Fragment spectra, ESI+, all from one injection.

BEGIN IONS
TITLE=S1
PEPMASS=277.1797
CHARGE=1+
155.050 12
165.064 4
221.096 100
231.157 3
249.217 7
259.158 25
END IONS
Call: Best ion formula, uncertain: C17H25O3+. This ion alone may not settle the call. Some main peaks are unassigned, so the spectrum may be mixed. Retention 11.2 min.

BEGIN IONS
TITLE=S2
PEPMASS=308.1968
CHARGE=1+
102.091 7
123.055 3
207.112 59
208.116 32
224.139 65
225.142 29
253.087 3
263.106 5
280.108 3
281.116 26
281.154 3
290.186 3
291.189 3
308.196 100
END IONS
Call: Best ion formula, uncertain: C16H26N3O3+. This scan alone may not settle the call. Retention 11.3 min.
Peak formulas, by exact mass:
308.196 C16H26N3O3+ precursor
290.186 C16H24N3O2+
224.139 C11H18N3O2+
207.112 C11H15N2O2+
123.055 C6H7N2O+
102.091 C5H12NO+

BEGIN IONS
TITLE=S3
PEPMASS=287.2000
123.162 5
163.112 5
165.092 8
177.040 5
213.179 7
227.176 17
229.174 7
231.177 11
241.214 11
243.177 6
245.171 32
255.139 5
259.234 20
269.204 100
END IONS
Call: The ion is C19H27O2+. This scan alone may not settle the call. Some main peaks are unassigned, so the spectrum may be mixed. Retention 11.5 min.

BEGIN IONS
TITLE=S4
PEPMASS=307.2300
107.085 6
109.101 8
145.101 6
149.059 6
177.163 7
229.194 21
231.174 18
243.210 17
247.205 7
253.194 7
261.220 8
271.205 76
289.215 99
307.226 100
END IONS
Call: By mass alone: 107.085 C8H11+. Retention 11.8 min.

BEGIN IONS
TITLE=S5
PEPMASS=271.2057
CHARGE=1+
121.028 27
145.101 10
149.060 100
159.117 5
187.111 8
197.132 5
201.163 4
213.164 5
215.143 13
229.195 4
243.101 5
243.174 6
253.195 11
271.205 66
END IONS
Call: Best ion formula, uncertain: C19H27O+. Retention 11.9 min.

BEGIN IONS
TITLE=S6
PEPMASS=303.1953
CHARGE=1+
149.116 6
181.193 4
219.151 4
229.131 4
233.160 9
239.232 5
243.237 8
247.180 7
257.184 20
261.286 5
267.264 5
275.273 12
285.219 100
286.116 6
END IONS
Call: The ion is C19H27O3+. This scan alone may not settle the call. Some main peaks are unassigned, so the spectrum may be mixed. Retention 12.2 min.

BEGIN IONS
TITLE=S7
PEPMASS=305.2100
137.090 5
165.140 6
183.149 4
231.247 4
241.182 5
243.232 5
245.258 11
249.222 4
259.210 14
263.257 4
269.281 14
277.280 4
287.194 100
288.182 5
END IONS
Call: The ion is C19H29O3+. This scan alone may not settle the call. Some main peaks are unassigned, so the spectrum may be mixed. Retention 12.4 min.

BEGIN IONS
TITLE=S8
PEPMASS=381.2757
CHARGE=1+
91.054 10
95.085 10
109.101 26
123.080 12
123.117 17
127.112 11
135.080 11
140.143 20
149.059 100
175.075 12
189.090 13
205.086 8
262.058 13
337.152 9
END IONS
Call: By mass alone: 140.143 C9H18N+, 123.117 C9H15+, 109.101 C8H13+, 95.085 C7H11+, 91.054 C7H7+. Retention 12.7 min.

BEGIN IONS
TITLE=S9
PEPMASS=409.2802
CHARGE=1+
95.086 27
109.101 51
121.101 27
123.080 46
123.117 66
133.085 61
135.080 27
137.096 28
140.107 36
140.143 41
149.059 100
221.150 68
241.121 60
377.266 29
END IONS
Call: By mass alone: 140.143 C9H18N+, 123.117 C9H15+, 121.101 C9H13+, 109.101 C8H13+, 95.086 C7H11+. Candidate ion formulas, none certain: C21H37N4O4+ (86% of fragment height). Retention 12.8 min.

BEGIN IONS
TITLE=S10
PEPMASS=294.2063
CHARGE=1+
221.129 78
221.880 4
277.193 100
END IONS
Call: Best ion formula, uncertain: C17H28NO3+. Some main peaks are unassigned, so the spectrum may be mixed. Retention 12.8 min.

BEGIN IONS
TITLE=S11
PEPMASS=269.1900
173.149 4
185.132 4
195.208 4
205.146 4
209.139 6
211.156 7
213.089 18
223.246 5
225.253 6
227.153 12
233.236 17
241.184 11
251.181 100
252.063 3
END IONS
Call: Mass differences fit H2O to 251.181. Candidate ion formulas, none certain: C19H25O+ (25% of fragment height). If C19H25O+: assigned ions: 251.181 C19H23+, 185.132 C14H17+. Retention 12.9 min.

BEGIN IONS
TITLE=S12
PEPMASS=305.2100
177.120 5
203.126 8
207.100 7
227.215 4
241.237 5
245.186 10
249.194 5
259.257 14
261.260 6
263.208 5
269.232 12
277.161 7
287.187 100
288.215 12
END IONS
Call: The ion is C19H29O3+. This scan alone may not settle the call. Some main peaks are unassigned, so the spectrum may be mixed. Retention 13.5 min.

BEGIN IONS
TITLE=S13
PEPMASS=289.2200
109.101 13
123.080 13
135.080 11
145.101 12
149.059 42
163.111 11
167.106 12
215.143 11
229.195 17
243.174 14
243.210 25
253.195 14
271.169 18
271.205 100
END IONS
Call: Not annotated. Retention 13.5 min.

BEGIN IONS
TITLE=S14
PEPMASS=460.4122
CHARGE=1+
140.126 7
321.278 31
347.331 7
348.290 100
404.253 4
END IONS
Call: Candidate ion formulas, none certain: C30H54NO2+ (64% of fragment height). If right, neutral C30H53NO2, [M+H]+. If C30H54NO2+: main product ions: 348.290 C22H38NO2+, 347.331 C24H43O+, 321.278 C21H37O2+. Retention 13.9 min.

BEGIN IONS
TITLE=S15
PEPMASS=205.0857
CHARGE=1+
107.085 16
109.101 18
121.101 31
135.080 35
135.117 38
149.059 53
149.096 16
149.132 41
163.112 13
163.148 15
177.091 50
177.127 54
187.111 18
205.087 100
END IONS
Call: Best ion formula, uncertain: C12H13O3+. Retention 14.3 min.
Possible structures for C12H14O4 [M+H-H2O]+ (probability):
4-(4-ethoxyphenyl)-4-oxobutanoic acid, CCOc1ccc(C(=O)CCC(=O)O)cc1 (0.17)
not listed (0.83)
Peak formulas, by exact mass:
205.087 C12H13O3+ precursor
177.091 C11H13O2+
149.096 C10H13O+
149.059 C9H9O2+
135.080 C9H11O+
121.101 C9H13+
107.085 C8H11+

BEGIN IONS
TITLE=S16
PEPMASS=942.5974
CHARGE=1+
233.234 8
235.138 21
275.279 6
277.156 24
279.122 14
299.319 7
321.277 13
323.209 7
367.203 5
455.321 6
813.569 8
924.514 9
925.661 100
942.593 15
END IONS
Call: The ion is C46H88NO18+. This scan alone may not settle the call. Retention 15.1 min.

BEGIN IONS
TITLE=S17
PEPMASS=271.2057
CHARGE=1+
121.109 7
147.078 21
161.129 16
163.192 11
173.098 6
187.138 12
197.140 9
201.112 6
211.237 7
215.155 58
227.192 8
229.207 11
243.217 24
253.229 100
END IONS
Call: The ion is C19H27O+. This scan alone may not settle the call. Some main peaks are unassigned, so the spectrum may be mixed. Retention 15.2 min.

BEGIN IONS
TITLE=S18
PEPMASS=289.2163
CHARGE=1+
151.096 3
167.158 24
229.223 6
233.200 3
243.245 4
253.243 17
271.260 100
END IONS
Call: The ion is C19H29O2+. This scan alone may not settle the call. Some main peaks are unassigned, so the spectrum may be mixed. Retention 15.6 min.

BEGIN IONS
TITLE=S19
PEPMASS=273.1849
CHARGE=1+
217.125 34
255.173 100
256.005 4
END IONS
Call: C18H25O2+; most likely C18H24O2 as [M+H]+. No structure assigned. Retention 15.7 min.
Peak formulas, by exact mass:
255.173 C18H23O+

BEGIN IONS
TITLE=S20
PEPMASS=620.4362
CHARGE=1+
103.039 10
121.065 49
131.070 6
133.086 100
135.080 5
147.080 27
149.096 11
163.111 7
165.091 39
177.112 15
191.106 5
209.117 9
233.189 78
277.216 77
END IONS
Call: [M+NH4]+ of C32H58O10; a weak lead is CCCCCCCCc1ccc(OCCOCCOCCOCCOCCOCCOCCOCCOCCO)cc1 or something close to it. Class: Benzene and substituted derivatives. Retention 15.7 min.
Possible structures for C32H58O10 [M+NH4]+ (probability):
Igepal CA, CC(C)(C)CC(C)(C)c1ccc(OCCOCCOCCOCCOCCOCCOCCOCCOCCO)cc1 (0.30)
CCCCCCCCc1ccc(OCCOCCOCCOCCOCCOCCOCCOCCOCCO)cc1 (0.14)
not listed (0.56)
Peak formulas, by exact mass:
277.216 C18H29O2+
233.189 C16H25O+
209.117 C12H17O3+
191.106 C12H15O2+
177.112 C8H17O4+
165.091 C10H13O2+
163.111 C11H15O+
149.096 C10H13O+
147.080 C10H11O+
135.080 C9H11O+
133.086 C6H13O3+
131.070 C6H11O3+
121.065 C8H9O+
103.039 C4H7O3+

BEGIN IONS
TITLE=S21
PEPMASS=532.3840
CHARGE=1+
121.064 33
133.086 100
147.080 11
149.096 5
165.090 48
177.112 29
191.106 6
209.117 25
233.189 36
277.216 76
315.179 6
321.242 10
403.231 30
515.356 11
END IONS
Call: [M+NH4]+ of C28H50O8; a weak lead is CC(C)(C)CC(C)(C)c1ccc(OCCOCCOCCOCCOCCOCCOCCO)cc1 or something close to it. Retention 16.2 min.
Possible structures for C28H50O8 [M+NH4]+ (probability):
CC(C)(C)CC(C)(C)c1ccc(OCCOCCOCCOCCOCCOCCOCCO)cc1 (0.43)
not listed (0.57)
Peak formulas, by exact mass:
515.356 C28H51O8+
403.231 C20H35O8+
315.179 C16H27O6+
277.216 C18H29O2+
233.189 C16H25O+
209.117 C12H17O3+
191.106 C12H15O2+
165.090 C10H13O2+
149.096 C10H13O+
147.080 C10H11O+
121.064 C8H9O+

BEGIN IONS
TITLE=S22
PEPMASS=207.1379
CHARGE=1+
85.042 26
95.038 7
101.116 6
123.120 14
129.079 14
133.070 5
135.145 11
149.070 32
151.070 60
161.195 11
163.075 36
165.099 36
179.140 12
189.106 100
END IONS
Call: Best ion formula, uncertain: C13H19O2+. This scan alone may not settle the call. Some main peaks are unassigned, so the spectrum may be mixed. Retention 16.4 min.

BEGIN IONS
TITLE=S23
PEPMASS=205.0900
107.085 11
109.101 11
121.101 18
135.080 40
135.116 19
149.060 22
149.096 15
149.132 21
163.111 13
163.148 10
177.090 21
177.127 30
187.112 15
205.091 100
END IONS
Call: Best ion formula, uncertain: C9H17O3S+. This spectrum alone may not be enough to confirm it. Retention 16.4 min.

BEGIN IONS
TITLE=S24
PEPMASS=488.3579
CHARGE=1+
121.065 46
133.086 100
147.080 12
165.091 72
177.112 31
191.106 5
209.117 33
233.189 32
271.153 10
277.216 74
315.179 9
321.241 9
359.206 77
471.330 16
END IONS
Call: [M+NH4]+ of C26H46O7; a weak lead is CC(C)(C)CC(C)(C)c1ccc(OCCOCCOCCOCCOCCOCCO)cc1 or something close to it. Class: Benzene and substituted derivatives. Retention 16.4 min.
Possible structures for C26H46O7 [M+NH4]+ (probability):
CC(C)(C)CC(C)(C)c1ccc(OCCOCCOCCOCCOCCOCCO)cc1 (0.42)
not listed (0.58)
Peak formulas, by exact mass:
471.330 C26H47O7+
359.206 C18H31O7+
315.179 C16H27O6+
271.153 C14H23O5+
233.189 C16H25O+
209.117 C12H17O3+
191.106 C12H15O2+
165.091 C10H13O2+
147.080 C10H11O+
121.065 C8H9O+

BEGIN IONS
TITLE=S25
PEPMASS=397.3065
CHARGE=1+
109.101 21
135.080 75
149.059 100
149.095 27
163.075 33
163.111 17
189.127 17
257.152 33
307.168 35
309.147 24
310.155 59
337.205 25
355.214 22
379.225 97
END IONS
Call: By mass alone: 109.101 C8H13+. Retention 16.5 min.

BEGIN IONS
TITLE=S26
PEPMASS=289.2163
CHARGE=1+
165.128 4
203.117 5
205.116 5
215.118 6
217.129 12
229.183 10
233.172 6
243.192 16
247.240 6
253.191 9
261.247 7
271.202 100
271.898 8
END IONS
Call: C19H29O2+; most likely C19H28O2 as [M+H]+. No structure assigned. Retention 16.9 min.

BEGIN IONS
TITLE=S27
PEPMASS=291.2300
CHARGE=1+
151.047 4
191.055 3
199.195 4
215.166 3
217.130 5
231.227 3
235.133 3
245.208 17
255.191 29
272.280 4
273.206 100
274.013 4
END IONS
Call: The ion is C19H31O2+. This scan alone may not settle the call. Some main peaks are unassigned, so the spectrum may be mixed. Retention 16.9 min.

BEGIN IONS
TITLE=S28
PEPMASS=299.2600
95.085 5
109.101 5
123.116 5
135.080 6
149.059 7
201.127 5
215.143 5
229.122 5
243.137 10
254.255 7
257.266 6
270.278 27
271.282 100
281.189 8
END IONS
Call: Best ion formula, uncertain: C18H35O3+. This scan alone may not settle the call. Retention 17.0 min.

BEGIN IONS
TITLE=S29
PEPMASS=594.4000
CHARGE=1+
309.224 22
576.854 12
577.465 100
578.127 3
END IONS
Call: Best ion formula, uncertain: C33H56NO8+. Some main peaks are unassigned, so the spectrum may be mixed. Retention 17.3 min.

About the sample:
Organism or sample type: Homo sapiens
Mass spectrometer: LTQ Orbitrap Velos
Study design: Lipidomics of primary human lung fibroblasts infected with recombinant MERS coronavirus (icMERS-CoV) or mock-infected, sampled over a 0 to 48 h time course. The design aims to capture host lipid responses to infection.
Run details: time: 24 h; method: lipidomics LC-MS/MS, HSST3 column, positive mode; material: primary lung fibroblasts; treatment: icMERS-CoV infection
Data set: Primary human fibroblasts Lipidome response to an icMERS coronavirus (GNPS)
